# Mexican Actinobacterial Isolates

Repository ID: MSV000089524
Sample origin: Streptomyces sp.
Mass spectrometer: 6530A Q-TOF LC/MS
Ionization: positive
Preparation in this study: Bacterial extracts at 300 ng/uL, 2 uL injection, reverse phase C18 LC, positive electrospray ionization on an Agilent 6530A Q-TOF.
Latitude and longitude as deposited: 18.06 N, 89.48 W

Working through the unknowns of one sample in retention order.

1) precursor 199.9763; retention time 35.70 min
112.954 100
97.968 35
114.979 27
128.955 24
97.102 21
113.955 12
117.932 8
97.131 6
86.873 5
Tentative formulas, best first: C3H7NO5PS+ (59% of fragment height).

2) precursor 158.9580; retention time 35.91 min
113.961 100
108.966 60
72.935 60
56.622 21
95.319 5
Reads as inorganic or metal-containing ion. This scan alone may not settle the call. (p = 0.65)

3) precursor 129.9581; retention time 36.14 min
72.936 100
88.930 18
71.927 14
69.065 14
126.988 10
Likely iron adduct ion: FeH2N4O+. This scan alone may not settle the call. (p = 0.72)

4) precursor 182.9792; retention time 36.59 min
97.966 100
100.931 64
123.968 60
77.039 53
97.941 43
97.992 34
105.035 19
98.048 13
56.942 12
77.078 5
Reads as inorganic or metal-containing ion. This scan alone may not settle the call. (p = 0.77)

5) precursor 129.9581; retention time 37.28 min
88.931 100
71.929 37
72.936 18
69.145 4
Likely iron adduct ion: FeH2N4O+. (p = 0.74)

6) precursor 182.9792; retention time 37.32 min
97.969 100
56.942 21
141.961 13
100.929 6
Reads as inorganic or metal-containing ion. (p = 0.80)

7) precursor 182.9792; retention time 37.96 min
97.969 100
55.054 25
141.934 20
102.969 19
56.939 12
Reads as inorganic or metal-containing ion. This scan alone may not settle the call. (p = 0.77)

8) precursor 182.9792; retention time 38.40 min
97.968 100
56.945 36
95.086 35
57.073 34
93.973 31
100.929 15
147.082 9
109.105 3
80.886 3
Reads as inorganic or metal-containing ion. (p = 0.80)

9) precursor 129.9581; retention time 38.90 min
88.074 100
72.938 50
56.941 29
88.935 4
Reads as inorganic or metal-containing ion. This scan alone may not settle the call. (p = 0.70)

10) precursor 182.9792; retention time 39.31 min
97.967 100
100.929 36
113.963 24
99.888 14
Reads as inorganic or metal-containing ion. This scan alone may not settle the call. (p = 0.78)

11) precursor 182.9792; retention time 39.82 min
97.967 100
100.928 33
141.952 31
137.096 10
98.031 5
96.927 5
Reads as inorganic or metal-containing ion. This scan alone may not settle the call. (p = 0.76)
